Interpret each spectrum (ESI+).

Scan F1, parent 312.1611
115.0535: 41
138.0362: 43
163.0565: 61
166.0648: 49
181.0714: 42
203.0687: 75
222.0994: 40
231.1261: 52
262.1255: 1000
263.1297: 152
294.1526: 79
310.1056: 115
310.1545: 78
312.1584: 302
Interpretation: Ranked ion formulas (unconfirmed): C16H26NO3S+ (59% of fragment height). Retention time: 2.7 min.

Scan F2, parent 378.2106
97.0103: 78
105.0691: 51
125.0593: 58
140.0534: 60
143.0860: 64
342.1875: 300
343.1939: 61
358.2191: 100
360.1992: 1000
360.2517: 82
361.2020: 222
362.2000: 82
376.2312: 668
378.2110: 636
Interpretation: Neutral losses: H2O to 360.1992, 2 H2O to 342.1875. Small ions: 143.0860 C11H11+, 105.0691 C8H9+. Retention time: 2.8 min.

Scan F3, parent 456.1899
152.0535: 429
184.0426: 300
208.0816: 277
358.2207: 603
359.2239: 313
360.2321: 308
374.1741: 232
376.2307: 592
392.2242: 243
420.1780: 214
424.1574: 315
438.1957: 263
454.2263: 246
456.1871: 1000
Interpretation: Neutral losses: SO3 to 376.2307. Retention time: 2.8 min.

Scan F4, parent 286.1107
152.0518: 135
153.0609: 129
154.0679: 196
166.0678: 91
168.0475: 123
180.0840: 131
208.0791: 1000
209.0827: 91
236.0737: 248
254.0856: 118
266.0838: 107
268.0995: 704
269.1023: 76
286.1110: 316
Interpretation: Ion C13H20NO4S+, likely [M+H]+ of C13H19NO4S; structure open. Retention time: 2.9 min.
Fragment ions: 286.1110 precursor; 268.0995 C13H18NO3S+ (H2O lost); 254.0856 C12H16NO3S+ (CH4O lost); 236.0737 C12H14NO2S+ (CH6O2 lost); 208.0791 C11H14NOS+ (C2H6O3 lost); 180.0840 C10H14NS+; 168.0475 C8H10NOS+; 154.0679 C8H12NS+; 153.0609 C8H11NS+•

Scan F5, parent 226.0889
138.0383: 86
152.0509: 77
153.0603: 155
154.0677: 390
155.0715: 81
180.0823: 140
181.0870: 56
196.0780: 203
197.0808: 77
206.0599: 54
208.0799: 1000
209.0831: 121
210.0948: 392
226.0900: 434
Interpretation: Tentative composition C11H16NO2S+. Retention time: 2.9 min.
Fragment ions: 226.0900 precursor; 208.0799 C11H14NOS+ (H2O lost); 196.0780 C10H14NOS+ (CH2O lost); 154.0677 C8H12NS+ (C3H4O2 lost); 153.0603 C8H11NS+•

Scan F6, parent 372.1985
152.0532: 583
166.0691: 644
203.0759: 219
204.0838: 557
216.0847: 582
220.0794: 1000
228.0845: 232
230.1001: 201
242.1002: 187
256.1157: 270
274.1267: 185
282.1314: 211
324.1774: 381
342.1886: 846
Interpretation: Tentative composition C22H30NO2S+. Another ion of the same compound would help confirm this. Retention time: 2.9 min.
Fragment ions: 342.1886 C21H28NOS+ (CH2O lost); 324.1774 C21H26NS+ (CH4O2 lost); 282.1314 C18H20NS+ (C4H10O2 lost); 274.1267 C16H20NOS+ (C6H10O lost); 256.1157 C16H18NS+; 242.1002 C15H16NS+; 230.1001 C14H16NS+; 228.0845 C14H14NS+; 220.0794 C12H14NOS+; 216.0847 C13H14NS+; 204.0838 C12H14NS+; 203.0759 C12H13NS+•

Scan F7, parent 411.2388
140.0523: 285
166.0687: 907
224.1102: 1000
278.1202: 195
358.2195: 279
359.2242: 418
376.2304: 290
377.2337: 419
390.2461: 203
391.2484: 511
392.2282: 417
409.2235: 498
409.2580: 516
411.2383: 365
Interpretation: Unassigned. Retention time: 3.0 min.

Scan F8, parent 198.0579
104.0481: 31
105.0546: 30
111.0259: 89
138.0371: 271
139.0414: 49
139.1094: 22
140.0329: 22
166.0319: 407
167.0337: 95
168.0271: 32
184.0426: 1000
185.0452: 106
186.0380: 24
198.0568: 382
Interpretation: Tentative composition C9H12NO2S+. Retention time: 3.1 min.
Fragment ions: 198.0568 precursor; 184.0426 C8H10NO2S+ (CH2 lost); 166.0319 C8H8NOS+ (CH4O lost); 138.0371 C7H8NS+ (C2H4O2 lost); 111.0259 C6H7S+ (C3H5NO2 lost)

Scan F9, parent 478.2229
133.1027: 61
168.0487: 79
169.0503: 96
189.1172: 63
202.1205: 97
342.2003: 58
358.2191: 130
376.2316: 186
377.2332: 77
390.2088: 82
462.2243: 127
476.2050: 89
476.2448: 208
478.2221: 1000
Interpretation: Not annotated. Retention time: 3.1 min.

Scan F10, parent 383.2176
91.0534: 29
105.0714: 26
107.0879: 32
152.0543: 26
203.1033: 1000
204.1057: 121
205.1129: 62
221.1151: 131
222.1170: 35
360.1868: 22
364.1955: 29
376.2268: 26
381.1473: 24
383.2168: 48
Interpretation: [2M+Na]+ of C11H16O2, probably Dihydroactinidiolide, CC1(C)CCCC2(C)OC(=O)C=C12. Another ion of the same compound would help confirm this. Retention time: 3.2 min.
Fragment ions: 383.2168 precursor; 221.1151 C11H18NaO3+; 203.1033 C11H16NaO2+

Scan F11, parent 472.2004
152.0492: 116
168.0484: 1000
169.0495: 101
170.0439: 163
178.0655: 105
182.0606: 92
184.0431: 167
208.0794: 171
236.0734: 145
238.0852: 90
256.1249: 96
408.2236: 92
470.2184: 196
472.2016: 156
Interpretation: Ranked ion formulas (unconfirmed): C22H34NO8S+ (90% of fragment height). Retention time: 3.4 min.

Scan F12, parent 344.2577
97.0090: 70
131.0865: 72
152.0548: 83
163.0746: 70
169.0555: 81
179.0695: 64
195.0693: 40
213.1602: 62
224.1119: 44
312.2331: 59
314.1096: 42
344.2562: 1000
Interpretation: Tentative composition C22H34NO2+. A better scan would help confirm this. Retention time: 3.5 min.

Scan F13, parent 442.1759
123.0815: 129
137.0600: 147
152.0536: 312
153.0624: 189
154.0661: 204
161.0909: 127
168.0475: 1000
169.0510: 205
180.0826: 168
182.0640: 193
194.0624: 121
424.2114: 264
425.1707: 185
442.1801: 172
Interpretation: Small ions: 161.0909 C6H13N2O3+, 154.0661 C11H8N+, 123.0815 C8H11O+. Retention time: 3.6 min.

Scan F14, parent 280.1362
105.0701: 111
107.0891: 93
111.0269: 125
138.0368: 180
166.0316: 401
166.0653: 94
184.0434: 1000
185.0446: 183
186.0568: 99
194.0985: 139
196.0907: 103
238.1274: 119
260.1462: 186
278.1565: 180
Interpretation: Ranked ion formulas (unconfirmed): C15H22NO2S+ (57% of fragment height). Top candidate: [M+H]+ of C15H21NO2S. Under C15H22NO2S+: fragments: 238.1274 C13H20NOS+, 194.0985 C11H16NS+, 184.0434 C8H10NO2S+, 166.0316 C8H8NOS+, 138.0368 C7H8NS+, 111.0269 C6H7S+, 105.0701 C8H9+. Retention time: 3.8 min.

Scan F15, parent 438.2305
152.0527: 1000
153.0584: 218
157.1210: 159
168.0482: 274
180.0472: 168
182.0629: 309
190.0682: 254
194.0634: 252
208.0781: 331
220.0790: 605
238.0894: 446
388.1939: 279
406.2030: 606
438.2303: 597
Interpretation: Neutral losses: CH4O to 406.2030. Ranked ion formulas (unconfirmed): C23H36NO5S+ (96% of fragment height). Top candidate: [M+H]+ of C23H35NO5S. Under C23H36NO5S+: main product ions: 406.2030 C22H32NO4S+, 388.1939 C22H30NO3S+, 238.0894 C12H16NO2S+, 220.0790 C12H14NOS+, 208.0781 C11H14NOS+, 194.0634 C10H12NOS+, 190.0682 C11H12NS+, 182.0629 C9H12NOS+, 180.0472 C9H10NOS+, 168.0482 C8H10NOS+. Retention time: 3.8 min.

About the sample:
Organism: Cyanobacteria
MS platform: maXis
Study: Cyanobacteria Plate 32 33 34
Keywords: cyanobacterial extracts
